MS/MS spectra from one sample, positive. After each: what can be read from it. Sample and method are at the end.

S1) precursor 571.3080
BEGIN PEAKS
70.0654=67.4 [C4H8N+]
72.0810=21.1 [C4H10N+]
86.0964=13.5 [C5H12N+]
133.0610=8.3 [C4H9N2O3+]
197.1293=6.6 [C10H17N2O2+]
213.0871=10.4
215.1393=25.6 [C10H19N2O3+]
230.1135=100.0 [C9H16N3O4+]
231.1170=10.1
243.1338=9.4
END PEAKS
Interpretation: Tentative composition C25H43N6O9+. This spectrum alone may not be enough to confirm it. Retention time: 1.8 min.

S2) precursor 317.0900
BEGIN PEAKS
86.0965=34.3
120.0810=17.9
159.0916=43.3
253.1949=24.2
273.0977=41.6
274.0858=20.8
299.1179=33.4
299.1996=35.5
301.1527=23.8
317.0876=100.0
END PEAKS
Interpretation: Tentative composition C14H13N4O5+. This spectrum alone may not be enough to confirm it. Retention time: 2.6 min.

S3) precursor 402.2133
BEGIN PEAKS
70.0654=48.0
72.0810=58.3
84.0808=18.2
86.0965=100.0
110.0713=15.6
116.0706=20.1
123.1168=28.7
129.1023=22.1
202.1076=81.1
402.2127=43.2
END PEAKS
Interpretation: By mass alone: 123.1168 C9H15+, 116.0706 C5H10NO2+, 86.0965 C5H12N+, 84.0808 C5H10N+, 72.0810 C4H10N+, 70.0654 C4H8N+. Retention time: 1.8 min.

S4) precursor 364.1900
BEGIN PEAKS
70.0654=100.0 [C4H8N+]
72.0810=29.9 [C4H10N+]
84.0808=14.9 [C5H10N+]
86.0965=80.1 [C5H12N+]
116.0706=20.0 [C5H10NO2+]
120.0809=54.4 [C8H10N+]
129.1024=16.8 [C6H13N2O+]
188.0709=18.1 [C11H10NO2+]
217.1212=39.1
364.1936=14.6 [C15H30N3O5S+ precursor]
END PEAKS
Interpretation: Tentative composition C15H30N3O5S+. Retention time: 1.8 min.

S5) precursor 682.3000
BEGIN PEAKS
70.0654=97.7 [C4H8N+]
120.0809=74.4 [C8H10N+]
145.0627=10.7 [C8H7N3+•]
157.0972=32.7 [C7H13N2O2+]
175.0742=10.5
185.0923=44.9 [C8H13N2O3+]
250.1068=10.5
318.1501=10.2
347.1560=100.0
348.1579=13.5
END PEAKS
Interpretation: C29H44N7O12+; most likely C29H43N7O12 as [M+H]+. No structure assigned. Retention time: 1.8 min.
Chance of each structure for C29H43N7O12 [M+H]+: CC(O)C(NC(=O)C(N)CO)C(=O)NC(Cc1ccccc1)C(=O)N1CCCC1C(=O)NC(CO)C(=O)NC(CO)C(=O)NCC(=O)O (in silico), p=0.14 | CC(O)C(N)C(=O)NC(CO)C(=O)NC(Cc1ccccc1)C(=O)N1CCCC1C(=O)NC(CO)C(=O)NC(CO)C(=O)NCC(=O)O (in silico), p=0.03 | other, p=0.83

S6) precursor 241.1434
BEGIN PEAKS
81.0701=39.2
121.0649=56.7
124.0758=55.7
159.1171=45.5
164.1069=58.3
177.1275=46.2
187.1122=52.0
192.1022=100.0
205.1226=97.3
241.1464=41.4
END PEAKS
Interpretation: Neutral losses: 2 H2O to 205.1226, 3 H2O to 187.1122, CH2O2 + H2O to 177.1275. By mass alone: 81.0701 C6H9+. Retention time: 2.6 min.

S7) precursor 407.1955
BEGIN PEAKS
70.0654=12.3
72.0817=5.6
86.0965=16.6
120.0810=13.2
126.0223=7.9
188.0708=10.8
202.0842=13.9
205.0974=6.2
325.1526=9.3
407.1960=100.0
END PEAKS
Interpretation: By mass alone: 120.0810 C8H10N+, 86.0965 C5H12N+, 72.0817 C4H10N+, 70.0654 C4H8N+. Retention time: 2.8 min.

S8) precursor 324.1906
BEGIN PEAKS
70.0654=92.7 [C4H8N+]
72.0811=37.4 [C4H10N+]
84.0808=30.1 [C5H10N+]
86.0965=77.2 [C5H12N+]
110.0713=24.3 [C5H8N3+]
120.0810=30.8 [C8H10N+]
183.1495=26.7 [C10H19N2O+]
211.1056=28.9 [C8H16N2NaO3+]
225.1208=26.8 [C9H18N2NaO3+ (C5H9NO lost)]
324.1887=100.0 [C14H27N3NaO4+ precursor]
END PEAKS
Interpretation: C14H27N3NaO4+; most likely C14H27N3O4 as [M+Na]+. No structure assigned. Retention time: 1.9 min.

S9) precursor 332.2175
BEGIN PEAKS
70.0654=14.6 [C4H8N+]
72.0810=20.6 [C4H10N+]
74.0603=8.9 [C3H8NO+]
86.0964=18.4 [C5H12N+]
101.0710=14.5 [C4H9N2O+]
132.0810=7.7 [C9H10N+]
159.0916=9.8 [C10H11N2+]
173.1286=100.0 [C8H17N2O2+]
174.1323=11.5
201.1236=27.3 [C9H17N2O3+]
END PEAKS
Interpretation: C15H30N3O5+; most likely C15H29N3O5 as [M+H]+. No structure assigned. Retention time: 1.8 min.
Chance of each structure for C15H29N3O5 [M+H]+: Thr-Val-Leu, CC(C)CC(NC(=O)C(NC(=O)C(N)C(C)O)C(C)C)C(=O)O, p=0.20 | Thr-Val-Ile, CCC(C)C(NC(=O)C(NC(=O)C(N)C(C)O)C(C)C)C(=O)O, p=0.14 | other, p=0.66

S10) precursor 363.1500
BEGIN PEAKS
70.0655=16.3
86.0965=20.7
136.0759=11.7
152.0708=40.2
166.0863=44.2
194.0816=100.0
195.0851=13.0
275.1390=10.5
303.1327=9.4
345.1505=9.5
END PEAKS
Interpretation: By mass alone: 86.0965 C5H12N+, 70.0655 C4H8N+. Retention time: 2.5 min.

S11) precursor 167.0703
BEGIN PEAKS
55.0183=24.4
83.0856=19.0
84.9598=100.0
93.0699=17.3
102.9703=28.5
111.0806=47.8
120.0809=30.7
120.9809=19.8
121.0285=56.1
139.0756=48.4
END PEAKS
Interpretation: Neutral losses: CO to 139.0756, C2H6O to 121.0285, C2H2O3 to 93.0699. By mass alone: 93.0699 C7H9+, 55.0183 C3H3O+. Retention time: 1.8 min.

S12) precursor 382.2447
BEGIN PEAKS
70.0654=19.6 [C4H8N+]
72.0810=11.0 [C4H10N+]
86.0964=28.4 [C5H12N+]
110.0713=100.0 [C5H8N3+]
138.0680=10.1 [C8H10O2+•]
178.1339=21.8 [C10H16N3+]
223.1552=70.8 [C11H19N4O+]
224.1584=9.8
251.1497=42.7 [C12H19N4O2+]
382.2443=15.5 [C18H32N5O4+ precursor]
END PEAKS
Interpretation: [M+H]+ of C18H31N5O4; a weak lead is CCC(C)C(NC(=O)C(Cc1cnc[nH]1)NC(=O)C(N)CC(C)C)C(=O)O or something close to it. Likely class: Polypeptides. Retention time: 1.7 min.

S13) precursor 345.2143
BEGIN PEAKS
70.0654=9.4 [C4H8N+]
72.0810=26.9 [C4H10N+]
86.0964=45.4 [C5H12N+]
141.1024=8.4 [C7H13N2O+]
157.0760=39.2 [C10H9N2+]
186.1238=30.4 [C8H16N3O2+]
200.1395=12.0 [C9H18N3O2+]
201.1238=9.7 [C9H17N2O3+]
203.0817=100.0
214.1187=8.2 [C9H16N3O3+]
END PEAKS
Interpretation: C15H29N4O5+; most likely C15H28N4O5 as [M+H]+. No structure assigned. Likely class: Polypeptides. Retention time: 1.8 min.
Chance of each structure for C15H28N4O5 [M+H]+: Leu-Asn-Val, CC(C)CC(N)C(=O)NC(CC(N)=O)C(=O)NC(C(=O)O)C(C)C, p=0.11 | Ile-Asn-Val, CCC(C)C(N)C(=O)NC(CC(N)=O)C(=O)NC(C(=O)O)C(C)C, p=0.10 | other, p=0.79

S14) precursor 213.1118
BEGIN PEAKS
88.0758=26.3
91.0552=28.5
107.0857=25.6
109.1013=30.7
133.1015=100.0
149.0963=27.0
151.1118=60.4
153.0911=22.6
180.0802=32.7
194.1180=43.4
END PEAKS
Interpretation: Neutral losses: C2H4O2 to 153.0911, CH2O2 + H2O to 149.0963. By mass alone: 133.1015 C10H13+, 109.1013 C8H13+, 107.0857 C8H11+, 91.0552 C7H7+, 88.0758 C4H10NO+. Retention time: 2.5 min.

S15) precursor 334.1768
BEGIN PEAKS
70.0654=100.0 [C4H8N+]
72.0810=21.3 [C4H10N+]
86.0965=79.9 [C5H12N+]
110.0715=13.2 [C5H8N3+]
120.0809=21.3 [C8H10N+]
133.0318=15.0
141.1025=32.5 [C7H13N2O+]
157.1335=25.6 [C8H17N2O+]
169.0971=28.7 [C8H13N2O2+]
185.1287=11.9 [C9H17N2O2+]
END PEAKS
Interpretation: Tentative composition C17H24N3O4+. Retention time: 1.9 min.

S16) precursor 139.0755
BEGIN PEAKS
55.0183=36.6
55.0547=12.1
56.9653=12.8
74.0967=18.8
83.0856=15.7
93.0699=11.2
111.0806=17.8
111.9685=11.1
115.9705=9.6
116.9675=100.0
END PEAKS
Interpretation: The ion is C8H11O2+. Much of the strong signal is not assigned to this ion. Retention time: 1.8 min.

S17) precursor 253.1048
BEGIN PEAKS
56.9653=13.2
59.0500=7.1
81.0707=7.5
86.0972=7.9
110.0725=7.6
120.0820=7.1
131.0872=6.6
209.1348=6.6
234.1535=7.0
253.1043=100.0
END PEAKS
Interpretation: By mass alone: 81.0707 C6H9+, 59.0500 C3H7O+. Retention time: 2.5 min.

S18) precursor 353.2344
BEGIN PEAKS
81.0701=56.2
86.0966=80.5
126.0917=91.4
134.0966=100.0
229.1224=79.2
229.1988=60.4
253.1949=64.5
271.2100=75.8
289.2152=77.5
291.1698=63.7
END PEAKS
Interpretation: By mass alone: 134.0966 C9H12N+, 86.0966 C5H12N+, 81.0701 C6H9+. Retention time: 2.8 min.

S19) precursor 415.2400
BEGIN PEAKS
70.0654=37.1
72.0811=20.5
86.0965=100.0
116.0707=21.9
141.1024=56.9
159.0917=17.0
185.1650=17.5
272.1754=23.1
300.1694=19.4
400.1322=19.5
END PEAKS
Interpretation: By mass alone: 159.0917 C10H11N2+, 116.0707 C5H10NO2+, 86.0965 C5H12N+, 72.0811 C4H10N+, 70.0654 C4H8N+. Retention time: 2.7 min.

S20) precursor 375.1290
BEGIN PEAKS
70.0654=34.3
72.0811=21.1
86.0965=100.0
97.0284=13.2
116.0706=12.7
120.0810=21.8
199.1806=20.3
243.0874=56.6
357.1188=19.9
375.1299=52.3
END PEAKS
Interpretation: Neutral losses: H2O to 357.1188, C5H8O4 to 243.0874. By mass alone: 120.0810 C8H10N+, 116.0706 C5H10NO2+, 86.0965 C5H12N+, 72.0811 C4H10N+, 70.0654 C4H8N+. Ranked ion formulas (unconfirmed): C17H19N4O6+ 0.31. Retention time: 2.2 min.

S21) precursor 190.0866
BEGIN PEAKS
73.0650=3.0
116.9663=3.1
121.0649=11.1 [C8H9O+ (C3H3NO lost)]
139.9827=3.2
162.0549=100.0 [C9H8NO2+ (C2H4 lost)]
162.0910=10.7 [C10H12NO+ (CO lost)]
163.0585=11.1
167.9772=5.8
190.0861=18.5 [C11H12NO2+ precursor]
END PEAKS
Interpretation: Tentative composition C11H12NO2+. Retention time: 2.7 min.

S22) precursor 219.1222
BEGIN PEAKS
67.0545=25.2 [C5H7+]
81.0707=8.9 [C6H9+]
95.0863=8.7 [C7H11+]
109.1013=75.2 [C8H13+]
119.0856=12.3 [C9H11+]
147.0442=16.8
147.1187=8.3
155.1066=32.3 [C9H15O2+ (CH2O2 + H2O lost)]
173.1174=100.0 [C9H17O3+ (CH2O2 lost)]
174.1206=10.7
END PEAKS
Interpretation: [M+H]+ of C10H18O5; best candidate, uncertain: 2-Hydroxydecanedioic acid, O=C(O)CCCCCCCC(O)C(=O)O. Retention time: 2.6 min.
Chance of each structure for C10H18O5 [M+H]+: 2-Hydroxydecanedioic acid, O=C(O)CCCCCCCC(O)C(=O)O, p=0.56 | other, p=0.44

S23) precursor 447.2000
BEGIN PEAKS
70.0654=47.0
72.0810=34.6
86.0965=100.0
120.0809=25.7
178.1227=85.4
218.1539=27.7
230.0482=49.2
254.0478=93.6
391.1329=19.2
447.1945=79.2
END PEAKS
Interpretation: By mass alone: 120.0809 C8H10N+, 86.0965 C5H12N+, 72.0810 C4H10N+, 70.0654 C4H8N+. Retention time: 2.6 min.

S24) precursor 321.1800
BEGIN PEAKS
70.0654=16.0 [C4H8N+]
86.0965=24.0 [C5H12N+]
126.0222=19.0
126.0915=25.3 [C7H12NO+]
196.0971=100.0 [C10H14NO3+]
243.1129=17.1 [C14H15N2O2+ (C3H10O2 lost)]
258.1164=20.3
285.1227=82.1
286.1276=17.1
321.1847=24.0 [C17H25N2O4+ precursor]
END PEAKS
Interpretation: Tentative composition C17H25N2O4+. This spectrum alone may not be enough to confirm it. Retention time: 2.7 min.

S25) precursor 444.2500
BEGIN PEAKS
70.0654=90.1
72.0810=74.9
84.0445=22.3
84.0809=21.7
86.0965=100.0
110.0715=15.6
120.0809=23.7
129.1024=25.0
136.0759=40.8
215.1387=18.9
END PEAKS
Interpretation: By mass alone: 120.0809 C8H10N+, 86.0965 C5H12N+, 84.0809 C5H10N+, 84.0445 C4H6NO+, 72.0810 C4H10N+, 70.0654 C4H8N+. Ranked ion formulas (unconfirmed): C24H34N3O5+ 0.18. Retention time: 1.9 min.

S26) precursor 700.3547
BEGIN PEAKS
70.0654=44.8 [C4H8N+]
72.0810=11.0 [C4H10N+]
86.0965=38.2 [C5H12N+]
213.0871=14.8
230.1134=100.0
231.1002=13.3
231.1199=10.9 [C7H15N6O3+]
241.0815=12.5 [C10H13N2O5+]
259.0920=36.8 [C10H15N2O6+]
372.1765=17.1
END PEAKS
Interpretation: C30H50N7O12+; most likely C30H49N7O12 as [M+H]+. No structure assigned. Likely class: Carboxylic acids and derivatives. A better scan would help confirm this. Retention time: 2.0 min.
Chance of each structure for C30H49N7O12 [M+H]+: CCC(C)C(NC(=O)C(CCC(=O)O)NC(=O)C(N)CCC(=O)O)C(=O)NC(C(=O)N1CCCC1C(=O)NC(CC(N)=O)C(=O)O)C(C)C, p=0.43 | other, p=0.57

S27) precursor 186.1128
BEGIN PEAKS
83.0857=13.7 [C6H11+]
84.0445=6.7 [C4H6NO+]
86.0965=7.1 [C5H12N+]
88.0216=13.8
123.9454=6.6
126.0552=16.0 [C6H8NO2+ (C3H8O lost)]
126.0915=100.0 [C7H12NO+ (C2H4O2 lost)]
127.0949=9.5
163.9403=8.2
186.1126=35.7 [C9H16NO3+ precursor]
END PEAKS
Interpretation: C9H16NO3+; most likely C9H15NO3 as [M+H]+. No structure assigned. Retention time: 2.3 min.

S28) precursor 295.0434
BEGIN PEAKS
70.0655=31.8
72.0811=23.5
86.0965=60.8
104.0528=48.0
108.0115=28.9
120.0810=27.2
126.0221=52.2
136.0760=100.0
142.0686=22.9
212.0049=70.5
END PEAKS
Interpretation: Tentative composition C12H8N4NaO4+. Another ion of the same compound would help confirm this. Much of the strong signal is not assigned to this ion. Retention time: 2.1 min.

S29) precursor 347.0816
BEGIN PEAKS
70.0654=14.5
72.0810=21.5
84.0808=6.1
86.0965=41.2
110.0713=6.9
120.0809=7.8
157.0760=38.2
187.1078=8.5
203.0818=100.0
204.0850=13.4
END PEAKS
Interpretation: By mass alone: 157.0760 C10H9N2+, 120.0809 C8H10N+, 86.0965 C5H12N+, 84.0808 C5H10N+, 72.0810 C4H10N+, 70.0654 C4H8N+. Ranked ion formulas (unconfirmed): C15H15N4O4S+ 0.18. Retention time: 1.9 min.

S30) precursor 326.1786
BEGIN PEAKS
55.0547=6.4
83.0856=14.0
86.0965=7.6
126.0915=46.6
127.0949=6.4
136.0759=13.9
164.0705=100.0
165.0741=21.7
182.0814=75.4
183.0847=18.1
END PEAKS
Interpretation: Ranked ion formulas (unconfirmed): C17H28NO3S+ 0.63. The first would be C17H27NO3S as [M+H]+. Under C17H28NO3S+: peaks explained: 182.0814 C9H12NO3+, 164.0705 C9H10NO2+, 136.0759 C8H10NO+, 126.0915 C7H12NO+, 86.0965 C5H12N+, 83.0856 C6H11+, 55.0547 C4H7+. Retention time: 2.4 min.

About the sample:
Source: Mus musculus
Acquired on: Q Exactive
Run details: time: age 10.5 weeks; treatment: air (control); method: RPLC positive mode Q Exactive; medium: high-fat diet; genotype: Ldlr knockout; health: healthy; material: feces
Data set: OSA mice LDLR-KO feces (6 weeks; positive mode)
